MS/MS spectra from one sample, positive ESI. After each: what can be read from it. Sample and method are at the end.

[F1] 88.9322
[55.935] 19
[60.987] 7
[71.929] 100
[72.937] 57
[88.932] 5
Reads as inorganic or metal-containing ion. Estimated probability 0.80.

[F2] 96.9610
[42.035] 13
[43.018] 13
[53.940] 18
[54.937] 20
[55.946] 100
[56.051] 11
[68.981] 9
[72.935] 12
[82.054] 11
Reads as inorganic or metal-containing ion. Estimated probability 0.80.

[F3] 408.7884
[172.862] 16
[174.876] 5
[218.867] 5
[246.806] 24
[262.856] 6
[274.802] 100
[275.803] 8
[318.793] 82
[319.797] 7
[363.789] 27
Reads as inorganic or metal-containing ion. Estimated probability 0.80.

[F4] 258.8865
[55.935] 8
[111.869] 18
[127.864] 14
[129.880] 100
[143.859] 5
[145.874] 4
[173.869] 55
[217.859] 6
Reads as inorganic or metal-containing ion. Estimated probability 0.80.

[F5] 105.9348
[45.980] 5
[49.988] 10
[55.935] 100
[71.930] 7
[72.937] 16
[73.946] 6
Reads as inorganic or metal-containing ion. Estimated probability 0.80.

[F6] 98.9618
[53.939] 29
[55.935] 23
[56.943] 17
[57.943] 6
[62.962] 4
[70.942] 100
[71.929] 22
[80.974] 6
Reads as inorganic or metal-containing ion. Estimated probability 0.80.

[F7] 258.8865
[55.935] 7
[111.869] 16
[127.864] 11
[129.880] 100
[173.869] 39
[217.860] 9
Reads as inorganic or metal-containing ion. Estimated probability 0.80.

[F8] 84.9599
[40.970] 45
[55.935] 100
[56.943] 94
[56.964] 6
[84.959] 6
Reads as inorganic or metal-containing ion. Estimated probability 0.80.

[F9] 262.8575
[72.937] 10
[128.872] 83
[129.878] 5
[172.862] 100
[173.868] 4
Reads as inorganic or metal-containing ion. Estimated probability 0.80.

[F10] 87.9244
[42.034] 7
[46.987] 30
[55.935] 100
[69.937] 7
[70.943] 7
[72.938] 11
Reads as inorganic or metal-containing ion. Estimated probability 0.80.

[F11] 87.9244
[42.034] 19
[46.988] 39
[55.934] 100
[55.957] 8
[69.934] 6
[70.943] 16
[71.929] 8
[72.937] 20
Reads as inorganic or metal-containing ion. Estimated probability 0.80.

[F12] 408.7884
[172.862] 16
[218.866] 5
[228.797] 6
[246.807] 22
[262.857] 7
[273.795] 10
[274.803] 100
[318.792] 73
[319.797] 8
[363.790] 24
Reads as inorganic or metal-containing ion. Estimated probability 0.80.

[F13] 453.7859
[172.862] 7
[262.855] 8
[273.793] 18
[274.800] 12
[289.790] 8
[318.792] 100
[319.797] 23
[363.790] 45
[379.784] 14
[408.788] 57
Reads as inorganic or metal-containing ion. Estimated probability 0.80.

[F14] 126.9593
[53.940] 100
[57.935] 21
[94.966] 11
Reads as inorganic or metal-containing ion. Estimated probability 0.80.

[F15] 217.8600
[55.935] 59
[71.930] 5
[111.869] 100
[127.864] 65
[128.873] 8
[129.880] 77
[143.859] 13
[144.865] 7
Reads as inorganic or metal-containing ion. Estimated probability 0.80.

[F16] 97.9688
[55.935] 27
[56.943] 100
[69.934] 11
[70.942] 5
Reads as inorganic or metal-containing ion. Estimated probability 0.80.

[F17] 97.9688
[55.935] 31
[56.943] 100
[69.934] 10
Reads as inorganic or metal-containing ion. Estimated probability 0.80.

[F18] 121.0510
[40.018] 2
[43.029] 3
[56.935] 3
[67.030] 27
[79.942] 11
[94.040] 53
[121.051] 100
Likely Purine, c1ncc2nc[nH]c2n1 (C5H4N4, [M+H]+). A better scan would help confirm this. Estimated probability 0.75.
Possible structures for C5H4N4 [M+H]+ (probability): Purine, c1ncc2nc[nH]c2n1 75%; 4-aminopyrimidine-5-carbonitrile, N#Cc1cncnc1N 3%; 1H-pyrrolo[2,3-d]imidazol-5-imine, N=C1C=c2[nH]cnc2=N1 3%; none of these 19%
Annotated peaks: 40.018 = C2H2N+; 67.030 = C3H3N2+; 94.040 = C4H4N3+; 121.051 = precursor

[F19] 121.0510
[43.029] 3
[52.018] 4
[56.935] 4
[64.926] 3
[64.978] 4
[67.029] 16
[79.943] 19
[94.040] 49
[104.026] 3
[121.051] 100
[M+H]+ of C5H4N4; best candidate, uncertain: Purine, c1ncc2nc[nH]c2n1. This spectrum alone may not be enough to confirm it. Estimated probability 0.55.
Possible structures for C5H4N4 [M+H]+ (probability): Purine, c1ncc2nc[nH]c2n1 55%; 4-aminopyrimidine-5-carbonitrile, N#Cc1cncnc1N 3%; none of these 42%
Annotated peaks: 52.018 = C3H2N+; 67.029 = C3H3N2+; 94.040 = C4H4N3+; 121.051 = precursor

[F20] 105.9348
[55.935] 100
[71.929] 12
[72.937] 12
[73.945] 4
Reads as inorganic or metal-containing ion. Estimated probability 0.80.

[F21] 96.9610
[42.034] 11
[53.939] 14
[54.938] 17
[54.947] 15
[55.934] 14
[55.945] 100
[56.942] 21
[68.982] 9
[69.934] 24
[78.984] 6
Reads as inorganic or metal-containing ion. Estimated probability 0.80.

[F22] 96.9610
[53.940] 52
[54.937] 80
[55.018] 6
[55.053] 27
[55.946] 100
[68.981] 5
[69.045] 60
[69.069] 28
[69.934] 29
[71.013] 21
Reads as inorganic or metal-containing ion. Estimated probability 0.80.

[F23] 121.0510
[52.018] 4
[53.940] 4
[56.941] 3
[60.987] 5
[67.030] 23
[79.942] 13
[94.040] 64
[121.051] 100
[M+H]+ of C5H4N4; best candidate, uncertain: Purine, c1ncc2nc[nH]c2n1. This spectrum alone may not be enough to confirm it. Estimated probability 0.55.
Possible structures for C5H4N4 [M+H]+ (probability): Purine, c1ncc2nc[nH]c2n1 55%; 4-aminopyrimidine-5-carbonitrile, N#Cc1cncnc1N 3%; none of these 42%
Annotated peaks: 52.018 = C3H2N+; 67.030 = C3H3N2+; 94.040 = C4H4N3+; 121.051 = precursor

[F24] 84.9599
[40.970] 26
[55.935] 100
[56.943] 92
Reads as inorganic or metal-containing ion. Estimated probability 0.80.

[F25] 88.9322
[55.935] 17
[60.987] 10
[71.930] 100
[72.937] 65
Reads as inorganic or metal-containing ion. Estimated probability 0.80.

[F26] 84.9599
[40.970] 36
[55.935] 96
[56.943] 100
Reads as inorganic or metal-containing ion. Estimated probability 0.80.

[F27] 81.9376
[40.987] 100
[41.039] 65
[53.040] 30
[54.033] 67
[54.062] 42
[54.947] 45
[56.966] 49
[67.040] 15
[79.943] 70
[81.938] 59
Reads as inorganic or metal-containing ion. A better scan would help confirm this. Estimated probability 0.78.

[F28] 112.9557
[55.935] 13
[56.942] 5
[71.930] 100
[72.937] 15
Reads as inorganic or metal-containing ion. Estimated probability 0.80.

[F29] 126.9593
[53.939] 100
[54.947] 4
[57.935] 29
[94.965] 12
Reads as inorganic or metal-containing ion. Estimated probability 0.80.

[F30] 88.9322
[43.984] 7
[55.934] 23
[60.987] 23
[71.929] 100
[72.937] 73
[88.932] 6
Reads as inorganic or metal-containing ion. Estimated probability 0.80.

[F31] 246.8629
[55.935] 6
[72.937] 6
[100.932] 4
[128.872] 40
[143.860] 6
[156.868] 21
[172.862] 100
Reads as inorganic or metal-containing ion. Estimated probability 0.80.

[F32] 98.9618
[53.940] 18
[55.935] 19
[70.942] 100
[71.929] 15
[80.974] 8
Reads as inorganic or metal-containing ion. Estimated probability 0.80.

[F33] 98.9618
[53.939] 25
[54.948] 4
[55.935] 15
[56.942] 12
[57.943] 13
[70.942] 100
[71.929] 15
Reads as inorganic or metal-containing ion. Estimated probability 0.80.

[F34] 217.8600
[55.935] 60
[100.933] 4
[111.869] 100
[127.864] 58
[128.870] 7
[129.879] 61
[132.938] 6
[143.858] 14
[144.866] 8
Reads as inorganic or metal-containing ion. Estimated probability 0.80.

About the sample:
Source: Homo sapiens
Instrument: 6545 Q-TOF LC/MS
Dose: 25 uL injection
Project: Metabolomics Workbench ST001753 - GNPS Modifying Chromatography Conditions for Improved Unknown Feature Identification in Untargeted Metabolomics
